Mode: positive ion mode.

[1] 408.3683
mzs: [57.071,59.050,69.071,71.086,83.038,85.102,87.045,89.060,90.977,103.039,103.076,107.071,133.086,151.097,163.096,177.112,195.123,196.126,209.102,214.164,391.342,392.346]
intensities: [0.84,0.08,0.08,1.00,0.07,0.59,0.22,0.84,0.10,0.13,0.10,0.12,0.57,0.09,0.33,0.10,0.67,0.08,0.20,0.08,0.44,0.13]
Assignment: [M+NH4]+ of C22H46O5; a weak lead is 2-[2-[2-(2-tetradecoxyethoxy)ethoxy]ethoxy]ethanol, CCCCCCCCCCCCCCOCCOCCOCCOCCO or something close to it. Likely class: Organooxygen compounds. Retention time: 374 s.
Ranked candidates for C22H46O5 [M+NH4]+: 2-[2-[2-(2-tetradecoxyethoxy)ethoxy]ethoxy]ethanol, CCCCCCCCCCCCCCOCCOCCOCCOCCO, p=0.20; something else, p=0.80
Peak formulas, by exact mass: 57.071 = C4H9+; 59.050 = C3H7O+; 69.071 = C5H9+; 71.086 = C5H11+; 85.102 = C6H13+; 87.045 = C4H7O2+; 103.039 = C4H7O3+; 103.076 = C5H11O2+; 107.071 = C4H11O3+; 151.097 = C6H15O4+; 163.096 = C7H15O4+; 195.123 = C8H19O5+; 391.342 = C22H47O5+ loss of NH3

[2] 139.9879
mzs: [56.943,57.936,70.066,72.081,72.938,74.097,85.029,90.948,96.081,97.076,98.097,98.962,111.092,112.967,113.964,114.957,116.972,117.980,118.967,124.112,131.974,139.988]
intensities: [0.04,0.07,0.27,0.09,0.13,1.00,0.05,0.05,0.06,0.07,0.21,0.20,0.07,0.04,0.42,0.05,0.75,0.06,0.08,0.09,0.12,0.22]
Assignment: Likely inorganic or metal-containing ion. This scan alone may not settle the call. Retention time: 392 s.

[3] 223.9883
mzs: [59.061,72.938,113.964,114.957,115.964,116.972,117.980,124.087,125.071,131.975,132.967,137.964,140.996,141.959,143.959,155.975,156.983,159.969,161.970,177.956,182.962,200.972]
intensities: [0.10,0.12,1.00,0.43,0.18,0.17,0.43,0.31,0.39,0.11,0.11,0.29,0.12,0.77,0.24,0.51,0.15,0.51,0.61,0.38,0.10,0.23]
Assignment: Likely inorganic or metal-containing ion. Retention time: 388 s.

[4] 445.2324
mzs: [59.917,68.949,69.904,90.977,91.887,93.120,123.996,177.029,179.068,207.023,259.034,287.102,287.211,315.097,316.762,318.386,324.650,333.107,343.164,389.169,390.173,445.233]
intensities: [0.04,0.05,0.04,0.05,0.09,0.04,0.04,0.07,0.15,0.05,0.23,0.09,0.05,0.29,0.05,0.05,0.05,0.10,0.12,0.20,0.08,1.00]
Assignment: [M+Na]+ of C20H39O7P; best candidate, uncertain: dibutyl 2-dibutoxyphosphorylbutanedioate, CCCCOC(=O)CC(C(=O)OCCCC)P(=O)(OCCCC)OCCCC. Retention time: 370 s.
Ranked candidates for C20H39O7P [M+Na]+: dibutyl 2-dibutoxyphosphorylbutanedioate, CCCCOC(=O)CC(C(=O)OCCCC)P(=O)(OCCCC)OCCCC, p=0.51; CC(C)COC(=O)CC(C(=O)OCC(C)C)P(=O)(OCC(C)C)OCC(C)C (in silico), p=0.04; something else, p=0.45
Peak formulas, by exact mass: 177.029 = C4H11NaO4P+; 179.068 = C8H12NaO3+; 259.034 = C8H13NaO6P+ loss of C12H26O; 287.102 = C11H21NaO5P+ loss of C9H18O2; 315.097 = C12H21NaO6P+ loss of C8H18O; 333.107 = C12H23NaO7P+ loss of C8H16; 343.164 = C15H29NaO5P+ loss of C5H10O2; 389.169 = C16H31NaO7P+ loss of C4H8; 445.233 = C20H39NaO7P+ (precursor)

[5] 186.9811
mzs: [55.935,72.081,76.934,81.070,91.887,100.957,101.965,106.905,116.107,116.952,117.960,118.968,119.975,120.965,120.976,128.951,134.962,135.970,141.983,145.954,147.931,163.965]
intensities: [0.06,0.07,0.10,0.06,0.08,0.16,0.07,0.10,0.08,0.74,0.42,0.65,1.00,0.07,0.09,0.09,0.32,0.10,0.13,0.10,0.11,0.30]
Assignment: Likely inorganic or metal-containing ion. Retention time: 387 s.

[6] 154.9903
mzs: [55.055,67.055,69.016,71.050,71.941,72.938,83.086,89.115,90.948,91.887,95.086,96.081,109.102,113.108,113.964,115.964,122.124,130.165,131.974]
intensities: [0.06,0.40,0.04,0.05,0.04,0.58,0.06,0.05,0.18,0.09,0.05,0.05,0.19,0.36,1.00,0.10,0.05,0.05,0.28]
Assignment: Probably not a sample metabolite as such: iron adduct ion, FeC4H7N2O+. Retention time: 372 s.

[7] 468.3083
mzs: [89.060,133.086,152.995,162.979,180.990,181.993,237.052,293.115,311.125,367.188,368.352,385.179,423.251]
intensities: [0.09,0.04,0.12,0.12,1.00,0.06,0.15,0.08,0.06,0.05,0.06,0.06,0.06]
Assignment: Ion C22H47NO7P+, likely [M+NH4]+ of C22H43O7P; structure open. Retention time: 370 s.
Peak formulas, by exact mass: 89.060 = C4H9O2+; 133.086 = C6H13O3+; 152.995 = C3H6O5P+; 162.979 = C4H4O5P+; 180.990 = C4H6O6P+; 237.052 = C8H14O6P+; 367.188 = C16H32O7P+ loss of C6H15N; 423.251 = C20H40O7P+ loss of C2H7N

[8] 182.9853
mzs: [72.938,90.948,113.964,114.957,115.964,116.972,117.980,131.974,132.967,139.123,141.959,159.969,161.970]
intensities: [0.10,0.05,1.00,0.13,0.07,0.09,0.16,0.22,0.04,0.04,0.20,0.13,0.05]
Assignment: Likely inorganic or metal-containing ion. Retention time: 386 s.

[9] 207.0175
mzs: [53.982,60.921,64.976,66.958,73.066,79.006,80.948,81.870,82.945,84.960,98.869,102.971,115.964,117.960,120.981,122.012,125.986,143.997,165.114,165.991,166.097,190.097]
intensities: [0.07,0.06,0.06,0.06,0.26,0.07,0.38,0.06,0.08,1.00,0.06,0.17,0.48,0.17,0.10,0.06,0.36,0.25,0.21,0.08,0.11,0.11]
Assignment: Likely inorganic or metal-containing ion. Retention time: 384 s.

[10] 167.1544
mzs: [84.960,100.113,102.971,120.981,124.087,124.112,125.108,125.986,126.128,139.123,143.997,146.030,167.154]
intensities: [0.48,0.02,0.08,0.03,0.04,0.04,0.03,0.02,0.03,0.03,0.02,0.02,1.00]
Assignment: Likely inorganic or metal-containing ion. This scan alone may not settle the call. Retention time: 382 s.

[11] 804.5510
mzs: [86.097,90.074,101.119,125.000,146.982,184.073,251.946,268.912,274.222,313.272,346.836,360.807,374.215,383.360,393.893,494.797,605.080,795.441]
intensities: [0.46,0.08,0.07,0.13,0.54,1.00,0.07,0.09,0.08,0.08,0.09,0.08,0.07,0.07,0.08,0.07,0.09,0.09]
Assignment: Likely the lipid PC 38:7 (C46H78NO8P, [M+H]+). This scan alone may not settle the call. Retention time: 391 s.
Peak formulas, by exact mass: 86.097 = C5H12N+; 125.000 = C2H6O4P+; 184.073 = C5H15NO4P+

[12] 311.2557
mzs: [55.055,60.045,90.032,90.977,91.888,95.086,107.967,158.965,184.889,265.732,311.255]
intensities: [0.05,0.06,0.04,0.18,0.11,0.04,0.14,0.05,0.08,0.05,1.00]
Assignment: The ion is C17H36NaO3+. Another ion of the same compound would help confirm this. Retention time: 381 s.

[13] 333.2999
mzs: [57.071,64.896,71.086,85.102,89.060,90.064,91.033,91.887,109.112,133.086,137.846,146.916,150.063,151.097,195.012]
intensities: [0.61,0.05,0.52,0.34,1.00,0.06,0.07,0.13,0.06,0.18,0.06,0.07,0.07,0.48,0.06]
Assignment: [M+H]+ of C19H40O4; a weak lead is 2-[2-(2-tridecoxyethoxy)ethoxy]ethanol, CCCCCCCCCCCCCOCCOCCOCCO or something close to it. Retention time: 373 s.
Ranked candidates for C19H40O4 [M+H]+: 2-[2-(2-tridecoxyethoxy)ethoxy]ethanol, CCCCCCCCCCCCCOCCOCCOCCO, p=0.63; 2-[2-[2-(11-methyldodecoxy)ethoxy]ethoxy]ethanol, CC(C)CCCCCCCCCCOCCOCCOCCO, p=0.04; something else, p=0.33
Peak formulas, by exact mass: 57.071 = C4H9+; 71.086 = C5H11+; 85.102 = C6H13+; 151.097 = C6H15O4+ loss of C13H26

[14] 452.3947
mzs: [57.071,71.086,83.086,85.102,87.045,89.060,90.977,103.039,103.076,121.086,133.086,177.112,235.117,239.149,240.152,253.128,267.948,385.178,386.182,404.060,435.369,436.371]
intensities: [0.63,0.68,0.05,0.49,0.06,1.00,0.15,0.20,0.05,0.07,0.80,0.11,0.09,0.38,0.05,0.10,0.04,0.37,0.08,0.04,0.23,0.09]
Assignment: [M+NH4]+ of C24H50O6; a weak lead is CCCCCCCCCCCCCCOCCOCCOCCOCCOCCO or something close to it. Likely class: Organooxygen compounds. Retention time: 373 s.
Ranked candidates for C24H50O6 [M+NH4]+: CCCCCCCCCCCCCCOCCOCCOCCOCCOCCO, p=0.56; something else, p=0.44
Peak formulas, by exact mass: 57.071 = C4H9+; 71.086 = C5H11+; 83.086 = C6H11+; 85.102 = C6H13+; 87.045 = C4H7O2+; 103.039 = C4H7O3+; 103.076 = C5H11O2+; 121.086 = C5H13O3+; 239.149 = C10H23O6+; 435.369 = C24H51O6+ loss of NH3

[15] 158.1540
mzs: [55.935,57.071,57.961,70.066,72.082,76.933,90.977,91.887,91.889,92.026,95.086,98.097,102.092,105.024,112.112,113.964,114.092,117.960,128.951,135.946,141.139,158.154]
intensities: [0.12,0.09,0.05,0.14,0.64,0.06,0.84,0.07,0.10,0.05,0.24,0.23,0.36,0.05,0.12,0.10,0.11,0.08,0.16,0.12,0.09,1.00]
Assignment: Ion C9H20NO+, likely [M+H]+ of C9H19NO; structure open. Retention time: 391 s.
Peak formulas, by exact mass: 57.071 = C4H9+ loss of C5H11NO; 70.066 = C4H8N+ loss of C5H12O; 72.082 = C4H10N+ loss of C5H10O; 95.086 = C7H11+ loss of C2H9NO; 98.097 = C6H12N+ loss of C3H8O; 102.092 = C5H12NO+ loss of C4H8; 112.112 = C7H14N+ loss of C2H6O; 114.092 = C6H12NO+ loss of C3H8; 158.154 = C9H20NO+ (precursor)

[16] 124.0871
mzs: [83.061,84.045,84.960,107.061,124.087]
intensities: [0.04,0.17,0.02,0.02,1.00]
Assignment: Tentative composition C6H10N3+. Retention time: 379 s.

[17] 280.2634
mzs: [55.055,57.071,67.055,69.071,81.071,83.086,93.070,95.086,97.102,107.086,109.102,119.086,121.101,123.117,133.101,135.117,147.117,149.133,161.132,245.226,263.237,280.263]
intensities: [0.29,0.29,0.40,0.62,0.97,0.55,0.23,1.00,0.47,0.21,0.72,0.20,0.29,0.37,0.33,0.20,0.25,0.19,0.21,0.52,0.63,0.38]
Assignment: Tentatively the lipid FA 18:2 amide (C18H33NO, [M+H]+). Retention time: 370 s.
Peak formulas, by exact mass: 55.055 = C4H7+; 57.071 = C4H9+; 67.055 = C5H7+; 69.071 = C5H9+; 81.071 = C6H9+ loss of C12H25NO; 83.086 = C6H11+ loss of C12H23NO; 93.070 = C7H9+ loss of C11H25NO; 95.086 = C7H11+ loss of C11H23NO; 97.102 = C7H13+ loss of C11H21NO; 107.086 = C8H11+ loss of C10H23NO; 109.102 = C8H13+ loss of C10H21NO; 119.086 = C9H11+ loss of C9H23NO; 121.101 = C9H13+ loss of C9H21NO; 123.117 = C9H15+ loss of C9H19NO; 133.101 = C10H13+ loss of C8H21NO; 135.117 = C10H15+ loss of C8H19NO; 147.117 = C11H15+ loss of C7H19NO; 149.133 = C11H17+ loss of C7H17NO; 245.226 = C18H29+ loss of H2O + NH3; 263.237 = C18H31O+ loss of NH3; 280.263 = C18H34NO+ (precursor)

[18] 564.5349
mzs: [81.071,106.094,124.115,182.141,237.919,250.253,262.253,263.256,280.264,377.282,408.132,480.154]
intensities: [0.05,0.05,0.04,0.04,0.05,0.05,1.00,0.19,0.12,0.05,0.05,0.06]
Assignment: Ion C36H70NO3+, likely [M+H]+ of C36H69NO3; structure open. This scan alone may not settle the call. Retention time: 391 s.
Peak formulas, by exact mass: 81.071 = C6H9+; 250.253 = C17H32N+; 262.253 = C18H32N+; 280.264 = C18H34NO+

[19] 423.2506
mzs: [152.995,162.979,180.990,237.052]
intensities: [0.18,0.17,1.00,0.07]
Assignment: [M+H]+ of C20H39O7P; best candidate, uncertain: dibutyl 2-dibutoxyphosphorylbutanedioate, CCCCOC(=O)CC(C(=O)OCCCC)P(=O)(OCCCC)OCCCC. Retention time: 369 s.
Ranked candidates for C20H39O7P [M+H]+: dibutyl 2-dibutoxyphosphorylbutanedioate, CCCCOC(=O)CC(C(=O)OCCCC)P(=O)(OCCCC)OCCCC, p=0.63; something else, p=0.37
Peak formulas, by exact mass: 152.995 = C3H6O5P+; 162.979 = C4H4O5P+; 180.990 = C4H6O6P+; 237.052 = C8H14O6P+ loss of C12H26O

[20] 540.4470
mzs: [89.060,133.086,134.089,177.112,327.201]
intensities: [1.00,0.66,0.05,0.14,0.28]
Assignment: [M+NH4]+ of C28H58O8; a weak lead is CCCCCCCCCCCCCCOCCOCCOCCOCCOCCOCCOCCO or something close to it. Likely class: Organooxygen compounds. Retention time: 392 s.
Ranked candidates for C28H58O8 [M+NH4]+: CCCCCCCCCCCCCCOCCOCCOCCOCCOCCOCCOCCO, p=0.60; something else, p=0.40
Peak formulas, by exact mass: 327.201 = C14H31O8+

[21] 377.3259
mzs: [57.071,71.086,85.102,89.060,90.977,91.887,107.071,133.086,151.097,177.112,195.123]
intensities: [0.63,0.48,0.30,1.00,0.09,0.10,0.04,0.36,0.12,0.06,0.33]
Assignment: [M+H]+ of C21H44O5; a weak lead is 2-[2-[2-(2-tridecoxyethoxy)ethoxy]ethoxy]ethanol, CCCCCCCCCCCCCOCCOCCOCCOCCO or something close to it. Likely class: Organooxygen compounds. Retention time: 368 s.
Ranked candidates for C21H44O5 [M+H]+: 2-[2-[2-(2-tridecoxyethoxy)ethoxy]ethoxy]ethanol, CCCCCCCCCCCCCOCCOCCOCCOCCO, p=0.57; something else, p=0.43
Peak formulas, by exact mass: 57.071 = C4H9+; 71.086 = C5H11+; 85.102 = C6H13+; 107.071 = C4H11O3+; 151.097 = C6H15O4+; 195.123 = C8H19O5+ loss of C13H26

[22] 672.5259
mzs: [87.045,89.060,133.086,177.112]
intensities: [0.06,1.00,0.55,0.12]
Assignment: Ion C34H74NO11+, likely [M+NH4]+ of C34H70O11; structure open. Likely class: Organooxygen compounds. Retention time: 387 s.
Ranked candidates for C34H70O11 [M+NH4]+: CCCCCCCCCCCCCCOCCOCCOCCOCCOCCOCCOCCOCCOCCOCCO, p=0.28; CCCCCCCCCCCCC(C)OCCOCCOCCOCCOCCOCCOCCOCCOCCOCCO (in silico), p=0.05; something else, p=0.67
Peak formulas, by exact mass: 87.045 = C4H7O2+; 89.060 = C4H9O2+; 133.086 = C6H13O3+; 177.112 = C8H17O4+

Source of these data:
Organism or sample type: Homo sapiens
Instrument: Q Exactive
Study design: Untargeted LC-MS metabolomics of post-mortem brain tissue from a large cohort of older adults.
Material: brain tissue
Project: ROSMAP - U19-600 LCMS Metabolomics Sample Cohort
Keywords: brain
